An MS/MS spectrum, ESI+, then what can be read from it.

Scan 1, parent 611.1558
165.0236	0.15
172.9139	0.10
182.9079	0.18
223.7401	0.14
242.8576	0.29
271.7877	0.14
286.0464	0.11
286.8242	0.04
287.0577	1.00 C15H11O6+
287.3436	0.08
287.7021	0.07
288.0549	0.19
290.0828	0.12
296.9226	0.04
300.8797	0.13
301.0715	0.64 C16H13O6+
301.3494	0.04
301.6846	0.13
301.8367	0.05
302.0689	0.13
302.6707	0.08
302.8923	0.17
315.9007	0.15
342.8964	0.10
360.8413	0.12
372.7758	0.10
457.8780	0.07
469.0351	0.11
472.8532	0.16
486.2024	0.07
Result: Ion formula probably C27H31O16+. Likely class: Flavonoids. tR 198 s.

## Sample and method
MS platform: maXis
Study design: Spectral library of NIH Natural Product Library compounds, each acquired as a single pure compound at 10 µM in methanol by LC-MS/MS. There is no biological comparison; the runs serve as reference spectra.
Method: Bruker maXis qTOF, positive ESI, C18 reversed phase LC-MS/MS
Run type: standard
Material: natural product library compound MLS001160036
Data set: NIH Natural Products Library
